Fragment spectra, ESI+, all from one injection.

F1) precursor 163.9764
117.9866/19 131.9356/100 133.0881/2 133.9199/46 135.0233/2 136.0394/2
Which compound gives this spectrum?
Reads as inorganic or metal-containing ion. This scan alone may not settle the call. Confidence 0.70. Retention 997 s.

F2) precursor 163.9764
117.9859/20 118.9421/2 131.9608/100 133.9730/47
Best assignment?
Reads as inorganic or metal-containing ion. Confidence 0.65. Retention 998 s.

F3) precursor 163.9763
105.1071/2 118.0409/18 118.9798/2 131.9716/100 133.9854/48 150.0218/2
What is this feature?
Reads as inorganic or metal-containing ion. This scan alone may not settle the call. Confidence 0.68. Retention 1000 s.

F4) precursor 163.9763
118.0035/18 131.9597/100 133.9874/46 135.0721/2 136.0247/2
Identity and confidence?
Reads as inorganic or metal-containing ion. This scan alone may not settle the call. Confidence 0.73. Retention 1001 s.

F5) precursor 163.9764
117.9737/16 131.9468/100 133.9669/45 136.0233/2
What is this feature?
Reads as inorganic or metal-containing ion. This scan alone may not settle the call. Confidence 0.68. Retention 1002 s.

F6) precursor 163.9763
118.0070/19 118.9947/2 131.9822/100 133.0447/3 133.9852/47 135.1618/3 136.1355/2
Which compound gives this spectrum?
Reads as inorganic or metal-containing ion. This scan alone may not settle the call. Confidence 0.72. Retention 1003 s.

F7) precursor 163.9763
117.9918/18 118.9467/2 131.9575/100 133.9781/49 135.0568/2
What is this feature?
Reads as inorganic or metal-containing ion. This scan alone may not settle the call. Confidence 0.70. Retention 1004 s.

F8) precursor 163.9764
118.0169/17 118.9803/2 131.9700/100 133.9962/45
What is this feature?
Reads as inorganic or metal-containing ion. This scan alone may not settle the call. Confidence 0.56. Retention 1005 s.

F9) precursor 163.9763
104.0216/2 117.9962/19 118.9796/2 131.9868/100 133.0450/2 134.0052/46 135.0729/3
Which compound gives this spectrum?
Reads as nickel adduct ion (NiC7H6O+). This scan alone may not settle the call. Confidence 0.59. Retention 1006 s.

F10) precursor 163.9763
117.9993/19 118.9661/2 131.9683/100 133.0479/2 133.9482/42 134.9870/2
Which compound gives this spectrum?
Reads as inorganic or metal-containing ion. This scan alone may not settle the call. Confidence 0.70. Retention 1007 s.

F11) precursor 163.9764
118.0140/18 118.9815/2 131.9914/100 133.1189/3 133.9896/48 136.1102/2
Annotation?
Reads as inorganic or metal-containing ion. This scan alone may not settle the call. Confidence 0.74. Retention 1008 s.

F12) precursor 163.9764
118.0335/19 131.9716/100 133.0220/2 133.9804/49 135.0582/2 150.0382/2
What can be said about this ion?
Reads as inorganic or metal-containing ion. This scan alone may not settle the call. Confidence 0.54. Retention 1009 s.

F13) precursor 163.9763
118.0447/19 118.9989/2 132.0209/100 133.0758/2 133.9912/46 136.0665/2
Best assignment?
Reads as inorganic or metal-containing ion. This scan alone may not settle the call. Confidence 0.73. Retention 1010 s.

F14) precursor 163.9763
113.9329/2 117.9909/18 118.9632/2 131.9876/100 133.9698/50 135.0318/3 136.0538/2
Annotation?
Reads as nickel adduct ion (NiC7H6O+). This scan alone may not settle the call. Confidence 0.62. Retention 1011 s.

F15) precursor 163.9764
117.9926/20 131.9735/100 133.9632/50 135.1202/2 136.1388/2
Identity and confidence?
Reads as inorganic or metal-containing ion. This scan alone may not settle the call. Confidence 0.61. Retention 1012 s.

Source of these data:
Organism or sample type: Homo sapiens
Mass spectrometer: LTQ Orbitrap Velos (Thermo Scientific)
Sample metadata: material: maternal plasma
Title: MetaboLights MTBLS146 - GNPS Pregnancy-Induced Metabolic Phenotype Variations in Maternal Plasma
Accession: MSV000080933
